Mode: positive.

{"Title": "F1", "SelectedIonMz": 174.1272, "Charge": "1+", "msms": [[51.023, 86, "C4H3+"], [52.024, 7], [55.038, 12], [63.023, 49, "C5H3+"], [65.038, 78, "C5H5+"], [66.038, 6], [67.039, 2], [75.019, 5], [76.027, 6], [77.038, 100, "C6H5+ loss of C6H11N"], [78.023, 6], [78.045, 16], [89.038, 49, "C7H5+ loss of C5H11N"], [90.045, 9], [91.053, 28, "C7H7+ loss of C5H9N"], [92.074, 3], [102.034, 12, "C7H4N+ loss of C5H12"], [102.044, 6], [103.054, 22, "C8H7+ loss of C4H9N"], [105.053, 8], [115.053, 68, "C9H7+ loss of C3H9N"], [116.057, 11], [117.055, 13], [127.049, 11], [128.056, 8], [131.064, 8], [139.044, 8], [142.069, 3], [143.070, 4]]}
Call: [M+H]+ of C12H15N; best candidate, uncertain: 2,2,4-Trimethyl-1,2-dihydroquinoline, CC1=CC(C)(C)Nc2ccccc21. Estimated probability 0.56. Elutes at 152 s.
Possible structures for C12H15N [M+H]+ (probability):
56% 2,2,4-Trimethyl-1,2-dihydroquinoline, CC1=CC(C)(C)Nc2ccccc21
44% other

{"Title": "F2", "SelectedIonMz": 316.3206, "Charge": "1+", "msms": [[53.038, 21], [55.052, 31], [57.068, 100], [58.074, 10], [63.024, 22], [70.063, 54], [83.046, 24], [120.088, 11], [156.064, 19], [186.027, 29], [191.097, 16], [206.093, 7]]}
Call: Ion formula C19H42NO2+; adduct and structure open. A better scan would help confirm this. Some main peaks are unassigned, so the spectrum may be mixed. Elutes at 148 s.

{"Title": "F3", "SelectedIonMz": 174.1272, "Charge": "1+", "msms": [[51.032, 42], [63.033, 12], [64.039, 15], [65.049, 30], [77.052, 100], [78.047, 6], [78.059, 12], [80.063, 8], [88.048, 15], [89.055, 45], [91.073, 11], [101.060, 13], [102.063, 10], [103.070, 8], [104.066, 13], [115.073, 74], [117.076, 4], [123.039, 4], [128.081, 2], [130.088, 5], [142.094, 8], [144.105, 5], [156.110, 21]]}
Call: Ion formula C12H16N+; adduct and structure open. A better scan would help confirm this. Some main peaks are unassigned, so the spectrum may be mixed. Elutes at 154 s.

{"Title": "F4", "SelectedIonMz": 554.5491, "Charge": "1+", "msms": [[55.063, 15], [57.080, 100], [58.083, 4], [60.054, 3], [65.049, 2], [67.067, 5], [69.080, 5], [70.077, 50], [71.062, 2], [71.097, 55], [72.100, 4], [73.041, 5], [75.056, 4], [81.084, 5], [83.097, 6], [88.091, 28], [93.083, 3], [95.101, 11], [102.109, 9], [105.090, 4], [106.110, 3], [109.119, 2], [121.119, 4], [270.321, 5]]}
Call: Tentative composition C35H72NO3+. A better scan would help confirm this. Some main peaks are unassigned, so the spectrum may be mixed. Elutes at 156 s.

{"Title": "F5", "SelectedIonMz": 554.5491, "Charge": "1+", "msms": [[55.053, 6, "C4H7+"], [57.033, 2], [57.069, 100, "C4H9+"], [58.064, 4], [58.072, 5], [67.051, 4], [69.069, 6, "C5H9+"], [70.064, 36], [71.084, 29, "C5H11+"], [73.027, 6, "C3H5O2+"], [81.069, 4, "C6H9+"], [83.081, 4], [85.102, 9, "C6H13+"], [86.102, 4], [88.075, 55], [89.080, 4], [100.081, 3], [102.089, 10], [106.086, 5], [288.285, 3], [311.298, 3], [351.258, 2]]}
Call: Tentative composition C35H72NO3+. Estimated probability 0.88. Elutes at 151 s.

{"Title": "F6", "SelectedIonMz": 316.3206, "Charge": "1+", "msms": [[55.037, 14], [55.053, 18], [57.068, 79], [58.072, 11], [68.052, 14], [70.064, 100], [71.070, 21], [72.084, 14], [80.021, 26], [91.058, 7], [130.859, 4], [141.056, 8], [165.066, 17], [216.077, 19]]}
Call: Ion formula C19H42NO2+; adduct and structure open. A better scan would help confirm this. Some main peaks are unassigned, so the spectrum may be mixed. Elutes at 147 s.

{"Title": "F7", "SelectedIonMz": 554.5491, "Charge": "1+", "msms": [[55.053, 8, "C4H7+"], [57.069, 100, "C4H9+"], [58.063, 2], [58.072, 3], [59.048, 2], [67.053, 3], [69.069, 3], [70.064, 41], [71.085, 25, "C5H11+"], [72.079, 3], [73.028, 10, "C3H5O2+"], [81.067, 5], [83.084, 3], [85.100, 9, "C6H13+"], [88.075, 49], [95.085, 3], [102.090, 13], [136.964, 2], [283.258, 4], [311.289, 8], [371.193, 3]]}
Call: Tentative composition C35H72NO3+. Estimated probability 0.88. Elutes at 146 s.

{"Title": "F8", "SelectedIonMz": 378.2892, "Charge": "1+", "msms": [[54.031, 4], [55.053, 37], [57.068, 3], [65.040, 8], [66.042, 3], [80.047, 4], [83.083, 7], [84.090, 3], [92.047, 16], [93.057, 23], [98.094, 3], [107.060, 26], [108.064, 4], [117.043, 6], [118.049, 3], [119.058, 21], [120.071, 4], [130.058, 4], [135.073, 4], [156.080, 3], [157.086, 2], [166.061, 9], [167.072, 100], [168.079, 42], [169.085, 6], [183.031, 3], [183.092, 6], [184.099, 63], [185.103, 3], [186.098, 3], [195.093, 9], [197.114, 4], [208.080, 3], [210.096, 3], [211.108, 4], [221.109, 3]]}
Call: By mass alone: 65.040 C5H5+, 55.053 C4H7+. Formula: undetermined. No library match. Elutes at 153 s.

{"Title": "F9", "SelectedIonMz": 554.5491, "Charge": "1+", "msms": [[55.054, 8, "C4H7+"], [57.033, 8, "C3H5O+"], [57.069, 100, "C4H9+"], [58.072, 12], [60.042, 3], [67.054, 10, "C5H7+"], [69.070, 8, "C5H9+"], [70.065, 35], [71.070, 6], [71.085, 31, "C5H11+"], [72.079, 3], [73.028, 8, "C3H5O2+"], [81.069, 7, "C6H9+"], [85.098, 3], [88.074, 33], [89.077, 3], [95.083, 4], [97.098, 4], [102.090, 5], [106.084, 3], [211.912, 2]]}
Call: Tentative composition C35H72NO3+. Estimated probability 0.88. Elutes at 150 s.

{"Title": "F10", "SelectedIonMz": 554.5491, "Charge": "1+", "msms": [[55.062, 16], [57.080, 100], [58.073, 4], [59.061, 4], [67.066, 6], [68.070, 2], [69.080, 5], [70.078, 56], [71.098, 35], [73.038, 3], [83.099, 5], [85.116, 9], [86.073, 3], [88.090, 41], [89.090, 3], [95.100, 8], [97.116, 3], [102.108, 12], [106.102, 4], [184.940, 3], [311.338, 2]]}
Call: Tentative composition C35H72NO3+. A better scan would help confirm this. Some main peaks are unassigned, so the spectrum may be mixed. Elutes at 154 s.

{"Title": "F11", "SelectedIonMz": 554.5491, "Charge": "1+", "msms": [[55.053, 15, "C4H7+"], [56.048, 9], [57.070, 100, "C4H9+"], [58.070, 4], [67.052, 14], [68.055, 3], [69.031, 4], [69.071, 2], [70.064, 37], [71.084, 30, "C5H11+"], [73.027, 5, "C3H5O2+"], [81.069, 2], [83.085, 4, "C6H11+"], [85.099, 8], [86.058, 4], [86.108, 3], [88.074, 43], [89.077, 6], [89.933, 3], [95.084, 4, "C7H11+"], [96.040, 3], [99.043, 2], [102.090, 22], [106.084, 5], [109.100, 3], [110.103, 4], [112.121, 3], [129.088, 2], [135.116, 4], [209.188, 4], [283.274, 3], [284.255, 2], [311.299, 4]]}
Call: Tentative composition C35H72NO3+. Estimated probability 0.88. Elutes at 146 s.

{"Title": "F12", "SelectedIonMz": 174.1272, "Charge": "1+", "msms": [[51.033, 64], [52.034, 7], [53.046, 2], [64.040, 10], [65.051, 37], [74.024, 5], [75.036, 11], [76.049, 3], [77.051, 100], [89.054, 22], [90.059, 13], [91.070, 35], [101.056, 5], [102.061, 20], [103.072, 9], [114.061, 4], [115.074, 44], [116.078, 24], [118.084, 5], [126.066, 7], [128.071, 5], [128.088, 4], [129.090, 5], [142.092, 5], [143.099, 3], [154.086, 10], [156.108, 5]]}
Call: Ion formula C12H16N+; adduct and structure open. A better scan would help confirm this. Some main peaks are unassigned, so the spectrum may be mixed. Elutes at 154 s.

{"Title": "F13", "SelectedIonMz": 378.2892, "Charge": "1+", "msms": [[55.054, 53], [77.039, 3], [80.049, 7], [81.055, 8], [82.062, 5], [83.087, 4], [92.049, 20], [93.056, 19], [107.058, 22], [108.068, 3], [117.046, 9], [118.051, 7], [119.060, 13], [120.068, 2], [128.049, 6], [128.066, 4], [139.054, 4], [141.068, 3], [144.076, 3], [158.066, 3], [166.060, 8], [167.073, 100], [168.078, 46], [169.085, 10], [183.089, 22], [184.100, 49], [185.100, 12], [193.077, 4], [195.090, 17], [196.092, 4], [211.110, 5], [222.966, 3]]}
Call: By mass alone: 128.049 C9H6N+, 55.054 C4H7+. Formula: undetermined. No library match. Elutes at 152 s.

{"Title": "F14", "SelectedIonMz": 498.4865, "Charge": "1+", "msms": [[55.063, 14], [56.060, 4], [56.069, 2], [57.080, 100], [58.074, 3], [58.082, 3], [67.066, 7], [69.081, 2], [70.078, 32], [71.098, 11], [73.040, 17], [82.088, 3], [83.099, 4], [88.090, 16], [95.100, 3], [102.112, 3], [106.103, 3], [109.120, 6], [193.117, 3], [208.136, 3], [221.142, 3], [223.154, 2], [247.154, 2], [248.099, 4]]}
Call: Ion formula C31H64NO3+; adduct and structure open. A better scan would help confirm this. Some main peaks are unassigned, so the spectrum may be mixed. Elutes at 156 s.

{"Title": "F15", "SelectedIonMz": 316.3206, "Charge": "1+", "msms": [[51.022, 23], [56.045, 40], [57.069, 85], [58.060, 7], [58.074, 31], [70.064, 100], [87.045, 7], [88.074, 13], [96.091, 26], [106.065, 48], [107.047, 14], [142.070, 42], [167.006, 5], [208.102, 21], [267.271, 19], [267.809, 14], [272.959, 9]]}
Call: Ion formula C19H42NO2+; adduct and structure open. Elutes at 148 s.

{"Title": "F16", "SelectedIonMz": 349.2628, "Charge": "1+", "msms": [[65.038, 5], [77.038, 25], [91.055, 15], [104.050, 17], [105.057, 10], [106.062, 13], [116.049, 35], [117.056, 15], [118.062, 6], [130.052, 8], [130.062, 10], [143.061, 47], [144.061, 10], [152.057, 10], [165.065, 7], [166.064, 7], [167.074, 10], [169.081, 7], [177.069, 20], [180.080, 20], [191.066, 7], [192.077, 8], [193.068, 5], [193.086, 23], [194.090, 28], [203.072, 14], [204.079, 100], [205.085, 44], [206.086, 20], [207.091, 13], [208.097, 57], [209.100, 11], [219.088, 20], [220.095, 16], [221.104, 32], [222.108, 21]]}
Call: Ion C24H33N2+, likely [M+H]+ of C24H32N2; structure open. Elutes at 150 s.

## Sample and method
Organism: Antarctic bacteria
MS platform: Agilent QTOF
Medium: ISP4
Data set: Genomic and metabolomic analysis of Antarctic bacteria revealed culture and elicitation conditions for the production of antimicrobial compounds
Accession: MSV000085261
